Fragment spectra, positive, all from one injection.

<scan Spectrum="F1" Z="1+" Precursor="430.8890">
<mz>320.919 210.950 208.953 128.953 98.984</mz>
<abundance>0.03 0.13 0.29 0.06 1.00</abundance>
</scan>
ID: Likely inorganic or metal-containing ion. (p = 0.80). Eluted at 200 s.

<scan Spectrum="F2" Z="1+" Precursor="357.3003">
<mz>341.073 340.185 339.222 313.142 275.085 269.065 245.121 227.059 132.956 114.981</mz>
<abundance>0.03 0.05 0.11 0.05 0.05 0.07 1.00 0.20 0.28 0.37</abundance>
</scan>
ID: Ion formula probably C21H41O4+. This scan alone may not settle the call. Some main peaks are unassigned, so the spectrum may be mixed. Eluted at 204 s.

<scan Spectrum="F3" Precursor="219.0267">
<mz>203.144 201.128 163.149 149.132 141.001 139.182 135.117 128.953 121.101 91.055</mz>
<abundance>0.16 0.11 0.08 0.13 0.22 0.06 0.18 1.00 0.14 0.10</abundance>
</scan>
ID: Likely inorganic or metal-containing ion. This scan alone may not settle the call. (p = 0.78). Eluted at 207 s.

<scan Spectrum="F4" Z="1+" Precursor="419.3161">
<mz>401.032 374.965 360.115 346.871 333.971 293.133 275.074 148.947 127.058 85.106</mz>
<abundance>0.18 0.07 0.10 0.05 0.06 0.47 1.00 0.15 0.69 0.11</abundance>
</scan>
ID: Ion formula probably C26H43O4+. This scan alone may not settle the call. Some main peaks are unassigned, so the spectrum may be mixed. Eluted at 210 s.

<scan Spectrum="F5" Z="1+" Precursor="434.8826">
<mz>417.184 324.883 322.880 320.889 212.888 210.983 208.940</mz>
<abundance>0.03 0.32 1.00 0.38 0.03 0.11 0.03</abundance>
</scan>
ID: Likely inorganic or metal-containing ion. (p = 0.80). Eluted at 212 s.

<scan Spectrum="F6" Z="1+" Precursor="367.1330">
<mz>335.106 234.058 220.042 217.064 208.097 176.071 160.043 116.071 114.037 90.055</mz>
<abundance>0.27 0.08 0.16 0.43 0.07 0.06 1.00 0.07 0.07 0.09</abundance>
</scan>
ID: [M+H]+ of C17H22N2O5S, probably COC(=O)C(NC(=O)Cc1ccccc1)C1NC(C(=O)O)C(C)(C)S1. Likely class: Carboxylic acids and derivatives. (p = 0.72). Eluted at 212 s.
Possible structures for C17H22N2O5S [M+H]+ (probability): COC(=O)C(NC(=O)Cc1ccccc1)C1NC(C(=O)O)C(C)(C)S1, p=0.72; something else, p=0.28

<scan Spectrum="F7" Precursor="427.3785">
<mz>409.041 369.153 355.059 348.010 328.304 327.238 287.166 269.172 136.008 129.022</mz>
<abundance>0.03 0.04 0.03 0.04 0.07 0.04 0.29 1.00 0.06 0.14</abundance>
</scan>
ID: Composition C26H51O4+; not identified further. This scan alone may not settle the call. Some main peaks are unassigned, so the spectrum may be mixed. Eluted at 214 s.

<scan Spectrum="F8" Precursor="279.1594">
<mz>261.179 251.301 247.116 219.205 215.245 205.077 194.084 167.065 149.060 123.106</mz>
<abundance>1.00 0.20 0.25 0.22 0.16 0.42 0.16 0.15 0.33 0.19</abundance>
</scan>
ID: Composition C16H23O4+; not identified further. This scan alone may not settle the call. Some main peaks are unassigned, so the spectrum may be mixed. Eluted at 216 s.

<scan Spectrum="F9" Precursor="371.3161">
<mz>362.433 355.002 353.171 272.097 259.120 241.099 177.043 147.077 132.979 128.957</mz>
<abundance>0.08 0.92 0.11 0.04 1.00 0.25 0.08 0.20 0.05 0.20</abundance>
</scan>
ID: Composition C22H43O4+; not identified further. This scan alone may not settle the call. Some main peaks are unassigned, so the spectrum may be mixed. Eluted at 217 s.

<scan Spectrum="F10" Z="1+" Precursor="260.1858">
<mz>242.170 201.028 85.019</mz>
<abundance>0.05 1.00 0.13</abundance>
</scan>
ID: Composition C13H26NO4+; not identified further. This scan alone may not settle the call. Some main peaks are unassigned, so the spectrum may be mixed. Eluted at 219 s.

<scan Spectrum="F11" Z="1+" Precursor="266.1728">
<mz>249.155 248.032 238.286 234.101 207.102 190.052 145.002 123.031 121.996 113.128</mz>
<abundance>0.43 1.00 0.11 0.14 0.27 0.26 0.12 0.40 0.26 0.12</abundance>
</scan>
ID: Composition C13H25NNaO3+; not identified further. This ion alone may not settle the call. Eluted at 222 s.

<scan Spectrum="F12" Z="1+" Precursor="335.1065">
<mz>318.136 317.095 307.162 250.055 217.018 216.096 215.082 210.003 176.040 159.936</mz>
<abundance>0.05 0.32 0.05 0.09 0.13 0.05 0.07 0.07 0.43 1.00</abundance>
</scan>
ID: Composition C16H19N2O4S+; not identified further. This scan alone may not settle the call. Eluted at 226 s.

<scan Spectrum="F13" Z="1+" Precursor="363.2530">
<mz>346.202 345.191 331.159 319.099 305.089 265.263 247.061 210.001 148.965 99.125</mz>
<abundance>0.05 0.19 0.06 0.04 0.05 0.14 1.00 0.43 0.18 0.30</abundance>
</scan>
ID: Ion formula probably C22H35O4+. This scan alone may not settle the call. Some main peaks are unassigned, so the spectrum may be mixed. Eluted at 234 s.

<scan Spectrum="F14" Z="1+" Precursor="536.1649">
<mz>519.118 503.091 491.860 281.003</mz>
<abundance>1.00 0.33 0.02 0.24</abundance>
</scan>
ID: Likely siloxane background ion. This scan alone may not settle the call. (p = 0.93). Eluted at 239 s.

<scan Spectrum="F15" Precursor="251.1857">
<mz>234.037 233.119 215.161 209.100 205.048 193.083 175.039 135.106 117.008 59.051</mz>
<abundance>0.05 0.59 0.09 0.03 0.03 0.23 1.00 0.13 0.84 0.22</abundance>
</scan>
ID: Composition C12H27O5+; not identified further. This scan alone may not settle the call. Some main peaks are unassigned, so the spectrum may be mixed. Eluted at 244 s.

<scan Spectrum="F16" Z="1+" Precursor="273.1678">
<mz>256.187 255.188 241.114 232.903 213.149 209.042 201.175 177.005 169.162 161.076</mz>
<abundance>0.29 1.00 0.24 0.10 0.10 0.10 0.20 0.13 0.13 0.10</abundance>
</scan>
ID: Composition C12H26NaO5+; not identified further. This ion alone may not settle the call. Some main peaks are unassigned, so the spectrum may be mixed. Eluted at 247 s.

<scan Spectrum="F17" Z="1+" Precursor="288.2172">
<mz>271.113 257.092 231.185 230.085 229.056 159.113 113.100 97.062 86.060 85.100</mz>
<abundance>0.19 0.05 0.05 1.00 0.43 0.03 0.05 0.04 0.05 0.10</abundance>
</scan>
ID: Ion formula probably C15H30NO4+. This scan alone may not settle the call. Some main peaks are unassigned, so the spectrum may be mixed. Eluted at 253 s.

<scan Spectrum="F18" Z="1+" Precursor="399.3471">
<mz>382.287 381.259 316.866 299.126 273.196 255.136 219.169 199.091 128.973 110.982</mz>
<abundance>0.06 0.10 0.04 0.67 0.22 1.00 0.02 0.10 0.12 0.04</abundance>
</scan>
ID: Composition C24H47O4+; not identified further. This scan alone may not settle the call. Some main peaks are unassigned, so the spectrum may be mixed. Eluted at 257 s.

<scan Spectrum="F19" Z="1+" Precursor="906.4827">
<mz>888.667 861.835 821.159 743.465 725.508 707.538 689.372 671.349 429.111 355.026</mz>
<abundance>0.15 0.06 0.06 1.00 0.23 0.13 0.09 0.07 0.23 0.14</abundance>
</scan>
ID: Composition C47H72NO16+; not identified further. This scan alone may not settle the call. Eluted at 258 s.

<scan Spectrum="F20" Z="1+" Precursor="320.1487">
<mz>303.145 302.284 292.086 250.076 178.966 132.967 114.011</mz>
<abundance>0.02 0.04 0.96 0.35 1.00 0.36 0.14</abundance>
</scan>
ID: Composition C17H22NO5+; not identified further. This scan alone may not settle the call. Some main peaks are unassigned, so the spectrum may be mixed. Eluted at 261 s.

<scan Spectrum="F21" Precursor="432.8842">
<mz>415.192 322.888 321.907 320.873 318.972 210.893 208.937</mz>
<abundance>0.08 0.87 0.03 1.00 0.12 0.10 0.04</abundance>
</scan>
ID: Likely inorganic or metal-containing ion. (p = 0.80). Eluted at 262 s.

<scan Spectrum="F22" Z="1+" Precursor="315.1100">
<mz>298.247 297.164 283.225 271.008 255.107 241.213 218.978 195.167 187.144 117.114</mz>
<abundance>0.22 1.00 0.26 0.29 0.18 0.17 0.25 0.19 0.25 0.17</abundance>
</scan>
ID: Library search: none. No confident formula. Fragments with one fitting formula: 117.114 C4H13N4+. Eluted at 264 s.

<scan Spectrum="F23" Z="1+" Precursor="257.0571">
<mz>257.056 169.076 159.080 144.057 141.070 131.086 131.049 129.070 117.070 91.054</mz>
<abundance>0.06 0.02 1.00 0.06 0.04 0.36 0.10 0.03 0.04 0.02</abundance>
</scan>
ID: Ion formula probably C11H14O5P+. (p = 0.61). Eluted at 264 s.

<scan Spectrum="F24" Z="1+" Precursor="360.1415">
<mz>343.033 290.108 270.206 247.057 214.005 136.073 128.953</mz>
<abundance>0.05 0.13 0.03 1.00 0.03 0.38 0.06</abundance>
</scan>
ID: Likely formula C17H23NO6 ([M+Na]+, ion C17H23NNaO6+). (p = 0.75). Eluted at 265 s.
Possible structures for C17H23NO6 [M+Na]+ (probability): COc1cc(C=CC(=O)O)cc(OC)c1OC(=O)CCCCCN (in silico), p=0.16; something else, p=0.84

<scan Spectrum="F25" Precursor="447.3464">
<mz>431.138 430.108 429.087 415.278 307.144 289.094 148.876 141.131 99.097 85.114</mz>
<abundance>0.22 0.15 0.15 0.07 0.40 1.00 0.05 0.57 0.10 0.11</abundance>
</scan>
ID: Ion formula probably C28H47O4+. This scan alone may not settle the call. Some main peaks are unassigned, so the spectrum may be mixed. Eluted at 269 s.

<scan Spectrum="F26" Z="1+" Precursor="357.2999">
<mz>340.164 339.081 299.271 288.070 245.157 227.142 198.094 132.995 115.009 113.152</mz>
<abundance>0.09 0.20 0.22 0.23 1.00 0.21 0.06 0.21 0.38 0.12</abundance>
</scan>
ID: Ion formula probably C21H41O4+. This scan alone may not settle the call. Some main peaks are unassigned, so the spectrum may be mixed. Eluted at 270 s.

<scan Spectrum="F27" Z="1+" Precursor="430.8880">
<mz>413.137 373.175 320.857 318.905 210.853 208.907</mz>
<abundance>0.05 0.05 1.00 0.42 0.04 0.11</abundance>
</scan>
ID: Likely inorganic or metal-containing ion. This scan alone may not settle the call. (p = 0.78). Eluted at 271 s.

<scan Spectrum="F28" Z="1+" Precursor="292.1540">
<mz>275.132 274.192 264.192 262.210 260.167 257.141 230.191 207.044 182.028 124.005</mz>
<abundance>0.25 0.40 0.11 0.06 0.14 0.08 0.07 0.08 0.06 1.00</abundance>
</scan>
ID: Ion formula probably C16H22NO4+. This scan alone may not settle the call. Some main peaks are unassigned, so the spectrum may be mixed. Eluted at 274 s.

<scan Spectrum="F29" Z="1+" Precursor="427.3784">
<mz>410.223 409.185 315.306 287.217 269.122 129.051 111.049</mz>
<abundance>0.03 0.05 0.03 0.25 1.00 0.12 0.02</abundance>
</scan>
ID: Composition C26H51O4+; not identified further. This scan alone may not settle the call. Some main peaks are unassigned, so the spectrum may be mixed. Eluted at 278 s.

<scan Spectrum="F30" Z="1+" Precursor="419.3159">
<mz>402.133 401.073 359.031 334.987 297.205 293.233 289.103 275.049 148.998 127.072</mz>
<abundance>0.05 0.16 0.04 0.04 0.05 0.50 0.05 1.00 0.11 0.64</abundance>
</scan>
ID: Ion formula probably C26H43O4+. This scan alone may not settle the call. Some main peaks are unassigned, so the spectrum may be mixed. Eluted at 279 s.

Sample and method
Sample origin: Homo sapiens
Instrument: LTQ Orbitrap Velos
Sample: extract: MPLEx chloroform/methanol, organic phase (lipids); time: 12 h; material: cultured lung cells, lipid extract; treatment: mock infection; strain: Calu-3; method: lipidomics LC-MS/MS, positive mode, C18 column, LTQ Orbitrap Velos
Title: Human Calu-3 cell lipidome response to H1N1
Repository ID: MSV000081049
